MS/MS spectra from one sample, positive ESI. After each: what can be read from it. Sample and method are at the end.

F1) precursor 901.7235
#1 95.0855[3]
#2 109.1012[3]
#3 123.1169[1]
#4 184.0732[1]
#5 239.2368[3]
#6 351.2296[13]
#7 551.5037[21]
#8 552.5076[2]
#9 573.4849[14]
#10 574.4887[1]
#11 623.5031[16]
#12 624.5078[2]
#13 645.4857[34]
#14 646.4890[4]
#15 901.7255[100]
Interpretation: Best ion formula, uncertain: C57H98NaO6+. Elutes at 70.2 min.
Fragment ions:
  95.0855 C7H11+
  109.1012 C8H13+
  123.1169 C9H15+
  239.2368 C16H31O+
  351.2296 C22H32NaO2+
  551.5037 C35H67O4+
  645.4857 C41H66NaO4+
  901.7255 C57H98NaO6+ precursor

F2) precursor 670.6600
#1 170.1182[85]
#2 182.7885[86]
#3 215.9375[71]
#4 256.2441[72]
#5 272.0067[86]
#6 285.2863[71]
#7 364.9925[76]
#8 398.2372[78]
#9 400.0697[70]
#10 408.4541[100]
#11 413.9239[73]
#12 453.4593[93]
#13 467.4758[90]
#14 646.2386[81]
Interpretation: Best ion formula, uncertain: C42H86NO4+. The selected precursor is its M+2 isotope peak. Elutes at 70.4 min.

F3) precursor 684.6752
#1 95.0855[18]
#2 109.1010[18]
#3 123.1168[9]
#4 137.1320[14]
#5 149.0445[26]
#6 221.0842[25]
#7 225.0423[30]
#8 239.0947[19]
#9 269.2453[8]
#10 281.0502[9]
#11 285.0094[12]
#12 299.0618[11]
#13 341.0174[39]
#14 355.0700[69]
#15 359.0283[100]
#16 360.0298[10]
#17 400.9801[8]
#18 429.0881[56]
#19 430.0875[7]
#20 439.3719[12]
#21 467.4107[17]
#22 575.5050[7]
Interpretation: Likely siloxane background ion. Elutes at 70.9 min.

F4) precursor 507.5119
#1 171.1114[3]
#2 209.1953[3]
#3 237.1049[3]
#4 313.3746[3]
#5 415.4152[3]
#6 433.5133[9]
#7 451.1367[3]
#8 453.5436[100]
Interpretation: Best ion formula, uncertain: C34H67O2+. A better scan would help confirm this. Some main peaks are unassigned, so the spectrum may be mixed. Elutes at 71.1 min.

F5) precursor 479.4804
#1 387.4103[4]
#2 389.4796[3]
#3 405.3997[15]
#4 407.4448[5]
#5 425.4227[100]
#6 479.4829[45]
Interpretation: Best ion formula, uncertain: C32H63O2+. A better scan would help confirm this. Some main peaks are unassigned, so the spectrum may be mixed. Elutes at 71.0 min.

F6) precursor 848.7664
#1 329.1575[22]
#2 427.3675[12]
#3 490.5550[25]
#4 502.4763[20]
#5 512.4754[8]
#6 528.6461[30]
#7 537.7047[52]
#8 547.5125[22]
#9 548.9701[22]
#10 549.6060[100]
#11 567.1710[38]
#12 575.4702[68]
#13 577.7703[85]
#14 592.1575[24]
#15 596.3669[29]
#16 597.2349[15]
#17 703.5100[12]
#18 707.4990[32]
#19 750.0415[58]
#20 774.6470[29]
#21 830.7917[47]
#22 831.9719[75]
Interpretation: The ion is C53H102NO6+. A better scan would help confirm this. Elutes at 70.6 min.

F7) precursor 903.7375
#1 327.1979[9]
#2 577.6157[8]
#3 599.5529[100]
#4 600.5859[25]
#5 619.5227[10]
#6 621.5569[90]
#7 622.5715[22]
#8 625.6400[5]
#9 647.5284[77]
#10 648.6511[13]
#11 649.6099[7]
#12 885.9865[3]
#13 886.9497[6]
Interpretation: Likely formula C57H100O6 ([M+Na]+, ion C57H100NaO6+). Likely class: Glycerolipids. A better scan would help confirm this. Elutes at 70.7 min.
Fragment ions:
  600.5859 C41H76O2+•
  621.5569 C41H74NaO2+

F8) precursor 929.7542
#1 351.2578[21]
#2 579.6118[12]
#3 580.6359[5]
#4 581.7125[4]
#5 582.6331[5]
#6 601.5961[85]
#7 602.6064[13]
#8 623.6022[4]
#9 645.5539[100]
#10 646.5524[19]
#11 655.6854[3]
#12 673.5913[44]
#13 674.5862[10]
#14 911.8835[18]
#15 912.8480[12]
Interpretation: The ion is C59H102NaO6+. A better scan would help confirm this. Elutes at 71.2 min.

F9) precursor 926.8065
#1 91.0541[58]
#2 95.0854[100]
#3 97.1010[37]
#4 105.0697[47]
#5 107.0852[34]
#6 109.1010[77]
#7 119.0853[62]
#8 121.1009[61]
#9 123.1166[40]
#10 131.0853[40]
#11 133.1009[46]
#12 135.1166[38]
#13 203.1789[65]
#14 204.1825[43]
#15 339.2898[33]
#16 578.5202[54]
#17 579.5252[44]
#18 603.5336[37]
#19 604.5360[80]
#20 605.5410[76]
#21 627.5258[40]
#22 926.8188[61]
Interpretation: Best ion formula, uncertain: C59H106NO6+. Elutes at 70.8 min.

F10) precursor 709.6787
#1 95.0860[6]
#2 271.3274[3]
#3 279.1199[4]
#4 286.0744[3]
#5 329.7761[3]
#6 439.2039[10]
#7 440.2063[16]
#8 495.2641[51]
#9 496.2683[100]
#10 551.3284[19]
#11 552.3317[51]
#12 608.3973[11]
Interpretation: Best ion formula, uncertain: C44H89N2O4+. This ion alone may not settle the call. Some main peaks are unassigned, so the spectrum may be mixed. Elutes at 70.3 min.

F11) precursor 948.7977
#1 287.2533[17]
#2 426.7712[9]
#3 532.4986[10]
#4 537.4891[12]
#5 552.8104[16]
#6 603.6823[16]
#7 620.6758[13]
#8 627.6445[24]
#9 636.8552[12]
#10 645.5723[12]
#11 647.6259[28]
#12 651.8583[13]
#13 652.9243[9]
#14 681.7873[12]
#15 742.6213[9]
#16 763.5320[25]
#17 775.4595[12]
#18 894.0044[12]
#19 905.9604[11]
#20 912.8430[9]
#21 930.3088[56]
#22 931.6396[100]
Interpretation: Best ion formula, uncertain: C61H106NO6+. Elutes at 70.8 min.

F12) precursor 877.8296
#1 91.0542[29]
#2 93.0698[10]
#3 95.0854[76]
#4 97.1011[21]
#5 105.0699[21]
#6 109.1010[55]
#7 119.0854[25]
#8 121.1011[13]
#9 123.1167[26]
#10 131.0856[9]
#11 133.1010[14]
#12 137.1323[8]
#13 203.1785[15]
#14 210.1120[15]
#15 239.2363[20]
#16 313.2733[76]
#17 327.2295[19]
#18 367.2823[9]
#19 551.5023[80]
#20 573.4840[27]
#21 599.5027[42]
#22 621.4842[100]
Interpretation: Best ion formula, uncertain: C55H109N2O5+. This ion alone may not settle the call. Elutes at 70.6 min.
Fragment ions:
  91.0542 C7H7+
  93.0698 C7H9+
  95.0854 C7H11+
  97.1011 C7H13+
  105.0699 C8H9+
  109.1010 C8H13+
  119.0854 C9H11+
  121.1011 C9H13+
  123.1167 C9H15+
  131.0856 C10H11+
  133.1010 C10H13+
  137.1323 C10H17+
  203.1785 C15H23+
  210.1120 C11H16NO3+
  239.2363 C16H31O+
  313.2733 C19H37O3+
  367.2823 C22H39O4+
  551.5023 C35H67O4+

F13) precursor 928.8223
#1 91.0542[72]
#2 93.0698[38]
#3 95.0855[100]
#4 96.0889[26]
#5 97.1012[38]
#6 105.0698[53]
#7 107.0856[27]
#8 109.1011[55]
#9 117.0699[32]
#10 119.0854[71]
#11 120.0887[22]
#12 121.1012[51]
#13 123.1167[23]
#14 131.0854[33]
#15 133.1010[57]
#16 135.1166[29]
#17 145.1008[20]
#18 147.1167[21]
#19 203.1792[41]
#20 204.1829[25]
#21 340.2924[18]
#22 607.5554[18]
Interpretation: Best ion formula, uncertain: C59H108NO6+. Elutes at 71.4 min.

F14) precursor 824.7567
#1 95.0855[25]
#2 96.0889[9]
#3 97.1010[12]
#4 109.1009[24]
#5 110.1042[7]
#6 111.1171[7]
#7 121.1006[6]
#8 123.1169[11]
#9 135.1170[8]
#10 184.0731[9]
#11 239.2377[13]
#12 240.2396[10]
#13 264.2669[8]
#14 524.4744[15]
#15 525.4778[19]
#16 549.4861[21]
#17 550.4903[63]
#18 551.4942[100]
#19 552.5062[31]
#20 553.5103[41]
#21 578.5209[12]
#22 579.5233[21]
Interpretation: Fragments with one fitting formula: 135.1170 C10H15+, 123.1169 C9H15+, 121.1006 C9H13+, 111.1171 C8H15+, 109.1009 C8H13+, 97.1010 C7H13+, 95.0855 C7H11+. Elutes at 70.6 min.

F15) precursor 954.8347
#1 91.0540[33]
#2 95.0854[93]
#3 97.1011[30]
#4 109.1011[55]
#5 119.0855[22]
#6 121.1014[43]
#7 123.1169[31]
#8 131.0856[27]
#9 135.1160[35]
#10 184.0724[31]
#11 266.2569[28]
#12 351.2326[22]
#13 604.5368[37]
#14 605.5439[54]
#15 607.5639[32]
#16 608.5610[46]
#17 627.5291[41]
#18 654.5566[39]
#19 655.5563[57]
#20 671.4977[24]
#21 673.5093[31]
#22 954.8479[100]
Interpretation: Fragments with one fitting formula: 135.1160 C10H15+, 131.0856 C10H11+, 123.1169 C9H15+, 121.1014 C9H13+, 119.0855 C9H11+, 109.1011 C8H13+, 97.1011 C7H13+, 95.0854 C7H11+, 91.0540 C7H7+. Elutes at 71.2 min.

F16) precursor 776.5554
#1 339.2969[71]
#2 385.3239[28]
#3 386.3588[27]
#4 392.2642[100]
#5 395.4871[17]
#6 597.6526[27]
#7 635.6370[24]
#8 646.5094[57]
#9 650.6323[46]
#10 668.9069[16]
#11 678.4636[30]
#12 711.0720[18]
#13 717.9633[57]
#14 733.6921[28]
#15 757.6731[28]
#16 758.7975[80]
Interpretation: The ion is C45H79NO7P+. A better scan would help confirm this. Elutes at 71.3 min.

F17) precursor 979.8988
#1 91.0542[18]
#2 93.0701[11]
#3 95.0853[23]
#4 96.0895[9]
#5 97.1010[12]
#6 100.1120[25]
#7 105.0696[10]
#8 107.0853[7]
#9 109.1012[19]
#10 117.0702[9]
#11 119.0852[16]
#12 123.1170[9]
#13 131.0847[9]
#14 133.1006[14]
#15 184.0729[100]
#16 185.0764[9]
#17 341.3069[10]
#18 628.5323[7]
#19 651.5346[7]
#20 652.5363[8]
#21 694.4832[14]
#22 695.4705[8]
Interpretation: Fragments with one fitting formula: 133.1006 C10H13+, 131.0847 C10H11+, 123.1170 C9H15+, 119.0852 C9H11+, 117.0702 C9H9+, 109.1012 C8H13+, 107.0853 C8H11+, 105.0696 C8H9+, 100.1120 C6H14N+, 97.1010 C7H13+, 95.0853 C7H11+, 93.0701 C7H9+, 91.0542 C7H7+. Elutes at 70.3 min.

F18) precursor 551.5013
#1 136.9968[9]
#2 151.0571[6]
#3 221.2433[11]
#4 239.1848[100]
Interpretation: Best ion formula, uncertain: C35H67O4+. Elutes at 71.4 min.

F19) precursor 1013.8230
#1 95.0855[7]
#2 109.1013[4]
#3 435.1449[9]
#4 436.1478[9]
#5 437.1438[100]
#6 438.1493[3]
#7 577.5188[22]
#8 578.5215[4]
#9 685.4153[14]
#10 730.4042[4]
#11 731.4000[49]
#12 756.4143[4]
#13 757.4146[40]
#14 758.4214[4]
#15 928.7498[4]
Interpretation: Best ion formula, uncertain: C65H109N2O6+. This ion alone may not settle the call. Elutes at 70.4 min.

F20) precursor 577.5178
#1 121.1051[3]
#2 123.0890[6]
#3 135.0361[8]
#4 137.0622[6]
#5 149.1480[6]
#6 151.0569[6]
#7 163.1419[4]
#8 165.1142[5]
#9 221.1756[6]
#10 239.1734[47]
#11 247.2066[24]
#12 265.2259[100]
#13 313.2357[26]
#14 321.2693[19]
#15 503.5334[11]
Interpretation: The ion is C37H69O4+. A better scan would help confirm this. Elutes at 71.5 min.

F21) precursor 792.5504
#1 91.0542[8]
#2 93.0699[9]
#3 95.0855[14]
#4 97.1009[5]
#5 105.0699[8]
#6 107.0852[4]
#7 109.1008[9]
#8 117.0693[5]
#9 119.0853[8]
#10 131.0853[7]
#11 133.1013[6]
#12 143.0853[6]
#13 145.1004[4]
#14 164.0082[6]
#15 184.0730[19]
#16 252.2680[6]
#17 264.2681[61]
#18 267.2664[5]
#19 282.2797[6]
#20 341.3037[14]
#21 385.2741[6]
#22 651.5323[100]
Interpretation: The ion is C45H79NO8P+. Likely class: Glycerophospholipids. Elutes at 70.6 min.
Fragment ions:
  91.0542 C7H7+
  93.0699 C7H9+
  95.0855 C7H11+
  97.1009 C7H13+
  105.0699 C8H9+
  107.0852 C8H11+
  109.1008 C8H13+
  117.0693 C9H9+
  119.0853 C9H11+
  131.0853 C10H11+
  133.1013 C10H13+
  143.0853 C11H11+
  145.1004 C11H13+
  184.0730 C5H15NO4P+
  252.2680 C17H34N+
  264.2681 C18H34N+
  282.2797 C18H36NO+
  341.3037 C21H41O3+
  385.2741 C25H37O3+

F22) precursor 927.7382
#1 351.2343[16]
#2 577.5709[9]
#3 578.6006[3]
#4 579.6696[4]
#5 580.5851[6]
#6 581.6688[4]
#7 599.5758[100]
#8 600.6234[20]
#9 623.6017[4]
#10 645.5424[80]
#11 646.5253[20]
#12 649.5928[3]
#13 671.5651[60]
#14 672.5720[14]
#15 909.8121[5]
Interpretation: Best ion formula, uncertain: C59H100NaO6+. Elutes at 70.3 min.
Fragment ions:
  577.5709 C42H73+

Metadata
Organism or sample type: Mus musculus
Acquired on: LTQ Orbitrap Velos
Material: brain cortex
Time: 2 days
Extract: MPLEx chloroform/methanol, lipid phase
Treatment: wild-type West Nile virus
Strain: C57BL/6J
Method: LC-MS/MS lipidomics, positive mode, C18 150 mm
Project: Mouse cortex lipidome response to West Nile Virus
